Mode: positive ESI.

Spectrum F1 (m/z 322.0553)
ABUNDANT (above 30% of base peak)	114.0915 [C6H12NO+]; 173.0807; 217.1068; 322.0542 [C10H13KN5O5+ precursor]
LESS ABUNDANT (10-30%)	84.0449 [C4H6NO+]; 111.0443 [C6H7O2+]; 112.0507 [C4H6N3O+]; 130.0515; 155.0722; 175.1442; 190.0126 [C5H5KN5O+ (C5H8O4 lost)]; 196.8782
LOW ABUNDANCE (below 10%)	81.0351; 84.0812 [C5H10N+]; 86.0978; 102.0562; 126.0563; 129.0562; 129.1038; 132.1038; 138.0563 [C7H8NO2+ (C3H5KN4O3 lost)]; 158.1198; 176.0397; 199.0993; 201.1260; 222.0583; 236.1429; 287.2375
Call: Best ion formula, uncertain: C10H13KN5O5+. A better scan would help confirm this. Retention 0.4 min.

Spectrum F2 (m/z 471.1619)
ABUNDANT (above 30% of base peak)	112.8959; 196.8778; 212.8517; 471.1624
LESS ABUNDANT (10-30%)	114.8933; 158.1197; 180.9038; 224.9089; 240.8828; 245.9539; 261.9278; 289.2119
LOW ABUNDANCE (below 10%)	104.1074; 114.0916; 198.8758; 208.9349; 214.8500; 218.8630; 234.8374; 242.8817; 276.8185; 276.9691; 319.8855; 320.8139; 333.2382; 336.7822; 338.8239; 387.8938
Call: Small ions: 114.0916 C6H12NO+, 104.1074 C5H14NO+. No formula scored well. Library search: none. Retention 0.3 min.

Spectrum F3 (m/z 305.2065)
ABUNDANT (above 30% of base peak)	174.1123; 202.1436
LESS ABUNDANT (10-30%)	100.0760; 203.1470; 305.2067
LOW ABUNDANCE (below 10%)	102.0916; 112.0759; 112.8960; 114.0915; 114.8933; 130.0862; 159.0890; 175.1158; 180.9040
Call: Formula candidates: C14H29N2O5+ 0.69. The first would be C14H28N2O5 as [M+H]+. Under C14H29N2O5+: peaks explained: 202.1436 C10H20NO3+, 174.1123 C8H16NO3+, 130.0862 C6H12NO2+, 114.0915 C6H12NO+, 112.0759 C6H10NO+, 100.0760 C5H10NO+. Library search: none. Retention 0.3 min.

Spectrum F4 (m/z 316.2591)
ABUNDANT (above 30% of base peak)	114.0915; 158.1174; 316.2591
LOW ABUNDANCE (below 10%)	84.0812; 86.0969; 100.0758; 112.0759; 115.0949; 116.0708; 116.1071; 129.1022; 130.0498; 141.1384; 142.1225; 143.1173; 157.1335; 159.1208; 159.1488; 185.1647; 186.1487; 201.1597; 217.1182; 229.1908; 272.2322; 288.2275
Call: Formula candidates: C16H34N3O3+ 0.50. The first would be C16H33N3O3 as [M+H]+. Under C16H34N3O3+: main product ions: 229.1908 C12H25N2O2+, 186.1487 C10H20NO2+, 185.1647 C10H21N2O+, 158.1174 C8H16NO2+, 157.1335 C8H17N2O+, 142.1225 C8H16NO+, 116.1071 C6H14NO+, 114.0915 C6H12NO+, 86.0969 C5H12N+. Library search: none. Retention 0.5 min.

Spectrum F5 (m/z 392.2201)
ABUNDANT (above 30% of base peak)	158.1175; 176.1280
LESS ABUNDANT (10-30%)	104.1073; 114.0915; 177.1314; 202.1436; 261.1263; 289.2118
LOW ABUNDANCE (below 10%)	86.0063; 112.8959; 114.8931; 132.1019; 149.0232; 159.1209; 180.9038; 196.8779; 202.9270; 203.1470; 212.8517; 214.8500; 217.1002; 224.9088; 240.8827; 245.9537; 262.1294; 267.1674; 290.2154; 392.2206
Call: Small ions: 114.0915 C6H12NO+, 104.1073 C5H14NO+. Formula candidates: C18H35NO6P+ 0.10. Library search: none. Retention 0.3 min.

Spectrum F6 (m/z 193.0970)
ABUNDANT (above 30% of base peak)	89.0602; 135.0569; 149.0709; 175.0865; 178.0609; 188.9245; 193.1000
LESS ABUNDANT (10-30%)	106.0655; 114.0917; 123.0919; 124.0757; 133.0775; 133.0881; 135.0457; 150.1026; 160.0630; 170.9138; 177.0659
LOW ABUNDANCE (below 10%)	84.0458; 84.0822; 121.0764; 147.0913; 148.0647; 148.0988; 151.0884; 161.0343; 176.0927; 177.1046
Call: Neutral losses: H2O to 175.0865, C2H4O2 to 133.0775. Small ions: 124.0757 C7H10NO+, 123.0919 C7H11N2+, 121.0764 C7H9N2+, 114.0917 C6H12NO+, 106.0655 C7H8N+, 89.0602 C4H9O2+. No formula scored well. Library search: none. Retention 0.5 min.

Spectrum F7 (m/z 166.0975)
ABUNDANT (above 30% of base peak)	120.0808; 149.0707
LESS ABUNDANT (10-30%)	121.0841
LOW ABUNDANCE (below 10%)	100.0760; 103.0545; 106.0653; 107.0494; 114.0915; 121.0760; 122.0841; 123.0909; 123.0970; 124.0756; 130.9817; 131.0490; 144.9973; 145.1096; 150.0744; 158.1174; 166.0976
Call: Ion C8H12N3O+, likely [M+H]+ of C8H11N3O; structure open. Retention 0.5 min.

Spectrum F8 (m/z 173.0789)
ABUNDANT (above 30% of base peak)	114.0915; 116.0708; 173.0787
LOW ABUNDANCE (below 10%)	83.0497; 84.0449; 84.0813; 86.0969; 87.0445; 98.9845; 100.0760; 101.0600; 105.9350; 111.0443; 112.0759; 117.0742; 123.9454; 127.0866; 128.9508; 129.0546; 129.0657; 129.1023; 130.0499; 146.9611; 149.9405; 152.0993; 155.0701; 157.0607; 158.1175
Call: Small ions: 157.0607 C6H9N2O3+, 130.0499 C5H8NO3+, 129.0657 C5H9N2O2+, 129.0546 C6H9O3+, 127.0866 C6H11N2O+, 116.0708 C5H10NO2+, 101.0600 C5H9O2+, 100.0760 C5H10NO+. No formula scored well. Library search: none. Retention 0.4 min.

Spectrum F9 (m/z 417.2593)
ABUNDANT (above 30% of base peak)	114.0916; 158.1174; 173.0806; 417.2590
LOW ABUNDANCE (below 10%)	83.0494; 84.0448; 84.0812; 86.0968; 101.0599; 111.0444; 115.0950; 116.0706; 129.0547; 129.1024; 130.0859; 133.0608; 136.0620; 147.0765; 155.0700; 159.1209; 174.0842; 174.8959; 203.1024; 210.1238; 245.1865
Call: Formula candidates: C20H37N2O7+ 0.50. Under C20H37N2O7+: main product ions: 173.0806 C8H13O4+, 158.1174 C8H16NO2+, 133.0608 C4H9N2O3+, 116.0706 C5H10NO2+, 114.0916 C6H12NO+, 111.0444 C6H7O2+. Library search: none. Retention 0.5 min.

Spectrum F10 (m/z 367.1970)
ABUNDANT (above 30% of base peak)	127.0867 [C6H11N2O+]; 155.0814; 213.1232 [C10H17N2O3+ (C7H10N2O2 lost)]; 238.1202 [C13H18O4+•]
LESS ABUNDANT (10-30%)	114.0916 [C6H12NO+]; 116.0708 [C5H10NO2+]; 158.1175 [C8H16NO2+]; 176.1281 [C8H18NO3+ (C9H9N3O2 lost)]; 202.1438 [C10H20NO3+ (C7H7N3O2 lost)]; 252.1340 [C12H18N3O3+ (C5H9NO2 lost)]; 289.2122
LOW ABUNDANCE (below 10%)	98.0605; 115.0868; 126.0550; 128.0901; 132.1021; 136.0757; 138.0552 [C7H8NO2+]; 156.0855; 194.0941; 195.1125 [C10H15N2O2+ (C7H12N2O3 lost)]; 212.8516; 214.1267; 219.1702 [C10H23N2O3+ (C7H4N2O2 lost)]; 224.1390; 253.1381; 270.1443; 367.1959 [C17H27N4O5+ precursor]
Call: [M+H]+ of C17H26N4O5; probably NCC(=O)N1CCCC1C(=O)N1CCCC1C(=O)N1CCCC1C(=O)O or a near isomer. Likely class: Polypeptides. Retention 0.5 min.
Ranked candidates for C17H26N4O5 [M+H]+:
NCC(=O)N1CCCC1C(=O)N1CCCC1C(=O)N1CCCC1C(=O)O (0.72)
something else (0.28)

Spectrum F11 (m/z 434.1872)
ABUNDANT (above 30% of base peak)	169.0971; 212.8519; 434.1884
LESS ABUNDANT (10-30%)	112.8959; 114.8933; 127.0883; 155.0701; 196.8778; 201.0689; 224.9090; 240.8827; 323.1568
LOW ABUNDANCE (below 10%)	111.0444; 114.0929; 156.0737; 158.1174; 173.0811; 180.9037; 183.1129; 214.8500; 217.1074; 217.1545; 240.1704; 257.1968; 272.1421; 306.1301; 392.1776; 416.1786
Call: Best ion formula, uncertain: C17H32N5O4S2+. A better scan would help confirm this. Retention 0.3 min.

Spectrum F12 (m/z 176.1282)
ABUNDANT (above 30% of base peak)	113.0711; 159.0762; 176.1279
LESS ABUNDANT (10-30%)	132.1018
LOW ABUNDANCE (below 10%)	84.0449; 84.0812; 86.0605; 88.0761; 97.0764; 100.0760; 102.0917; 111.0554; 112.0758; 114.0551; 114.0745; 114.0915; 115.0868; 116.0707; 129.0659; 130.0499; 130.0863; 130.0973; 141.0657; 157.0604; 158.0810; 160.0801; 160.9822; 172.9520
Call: Best ion formula, uncertain: C8H18NO3+. Retention 0.4 min.

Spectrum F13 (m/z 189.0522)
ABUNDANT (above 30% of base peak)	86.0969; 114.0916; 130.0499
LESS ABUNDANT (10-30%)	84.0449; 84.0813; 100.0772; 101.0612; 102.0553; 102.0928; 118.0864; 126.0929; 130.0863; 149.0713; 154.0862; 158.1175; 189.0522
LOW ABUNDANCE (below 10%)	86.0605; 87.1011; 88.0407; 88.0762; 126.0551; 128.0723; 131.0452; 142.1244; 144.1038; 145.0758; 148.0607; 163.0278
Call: Small ions: 130.0499 C5H8NO3+, 126.0551 C6H8NO2+, 102.0553 C4H8NO2+, 86.0605 C4H8NO+, 84.0449 C4H6NO+. No formula scored well. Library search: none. Retention 0.5 min.

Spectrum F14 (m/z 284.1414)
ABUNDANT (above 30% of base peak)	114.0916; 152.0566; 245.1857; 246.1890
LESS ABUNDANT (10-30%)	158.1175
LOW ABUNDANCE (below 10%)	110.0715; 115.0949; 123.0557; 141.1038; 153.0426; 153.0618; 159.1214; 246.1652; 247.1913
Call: Small ions: 158.1175 C8H16NO2+, 114.0916 C6H12NO+. No formula scored well. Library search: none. Retention 0.4 min.

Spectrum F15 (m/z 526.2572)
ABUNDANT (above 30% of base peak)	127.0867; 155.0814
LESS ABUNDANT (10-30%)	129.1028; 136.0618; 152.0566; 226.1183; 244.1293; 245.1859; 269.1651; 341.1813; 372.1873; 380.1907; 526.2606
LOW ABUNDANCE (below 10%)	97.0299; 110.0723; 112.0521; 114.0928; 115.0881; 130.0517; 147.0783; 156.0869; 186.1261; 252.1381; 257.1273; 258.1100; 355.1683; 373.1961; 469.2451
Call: Small ions: 136.0618 C5H6N5+, 129.1028 C6H13N2O+, 127.0867 C6H11N2O+. No formula scored well. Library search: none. Retention 0.5 min.

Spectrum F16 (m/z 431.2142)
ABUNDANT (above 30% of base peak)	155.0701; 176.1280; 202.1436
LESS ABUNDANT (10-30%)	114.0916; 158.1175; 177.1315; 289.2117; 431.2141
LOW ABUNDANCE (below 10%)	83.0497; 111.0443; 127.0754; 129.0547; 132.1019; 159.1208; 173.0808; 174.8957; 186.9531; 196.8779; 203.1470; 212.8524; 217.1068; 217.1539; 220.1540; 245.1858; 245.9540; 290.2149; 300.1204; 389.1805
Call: Small ions: 114.0916 C6H12NO+, 111.0443 C6H7O2+. No formula scored well. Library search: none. Retention 0.4 min.

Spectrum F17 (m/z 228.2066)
ABUNDANT (above 30% of base peak)	114.0915 [C6H12NO+ (C6H14N2 lost)]
LESS ABUNDANT (10-30%)	100.0760 [C5H10NO+ (C7H16N2 lost)]; 228.2072 [C12H26N3O+ precursor]
LOW ABUNDANCE (below 10%)	84.0812; 96.0448; 112.0509; 115.0949; 116.0707; 127.0325; 129.1022; 142.1226 [C8H16NO+ (C4H10N2 lost)]; 184.1079; 186.1057; 201.1597
Call: Best ion formula, uncertain: C12H26N3O+. Retention 0.4 min.

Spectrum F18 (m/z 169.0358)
ABUNDANT (above 30% of base peak)	169.0354 [C5H5N4O3+ precursor]
LESS ABUNDANT (10-30%)	126.0298 [C4H4N3O2+ (HNCO lost)]; 141.0406 [C4H5N4O2+ (CO lost)]
LOW ABUNDANCE (below 10%)	84.0812; 89.0713; 96.0197; 98.0352 [C3H4N3O+ (C2HNO2 lost)]; 99.0193; 100.0760; 114.0915; 116.9665; 124.0763; 124.0869; 125.0710; 127.0334; 130.9819; 142.0452; 144.0400; 144.9973; 145.1335; 145.9978; 146.9937; 150.0549; 151.0582; 151.0766; 152.0090; 152.0308; 152.0697
Call: Tentatively Uric acid, O=c1[nH]c(=O)c2[nH]c(O)nc2[nH]1 (C5H4N4O3, [M+H]+). Retention 0.4 min.
Ranked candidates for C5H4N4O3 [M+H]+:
Uric acid, O=c1[nH]c(=O)c2[nH]c(O)nc2[nH]1 (0.60)
2,4-dihydro-1H-pyrazolo[4,3-d]pyrimidine-3,5,7-trione, O=c1[nH]c(=O)c2[nH][nH]c(=O)c2[nH]1 (0.13)
something else (0.27)

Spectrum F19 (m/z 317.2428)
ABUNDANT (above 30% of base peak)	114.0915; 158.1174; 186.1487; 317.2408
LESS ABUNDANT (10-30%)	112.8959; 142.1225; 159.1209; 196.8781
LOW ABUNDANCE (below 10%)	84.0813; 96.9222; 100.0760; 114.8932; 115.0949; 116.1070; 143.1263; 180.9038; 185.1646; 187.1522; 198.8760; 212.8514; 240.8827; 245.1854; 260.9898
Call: Small ions: 114.0915 C6H12NO+. Formula candidates: C16H33N2O4+ 0.37. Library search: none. Retention 0.3 min.

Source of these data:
Organism or sample type: Homo sapiens
MS platform: Q Exactive
Study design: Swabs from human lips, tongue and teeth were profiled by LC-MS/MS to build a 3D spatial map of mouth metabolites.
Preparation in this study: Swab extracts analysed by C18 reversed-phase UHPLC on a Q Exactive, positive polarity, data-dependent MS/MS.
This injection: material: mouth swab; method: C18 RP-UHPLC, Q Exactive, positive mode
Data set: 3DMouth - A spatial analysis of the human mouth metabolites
Tags: Human, Swab, Mouth, Teeth
Repository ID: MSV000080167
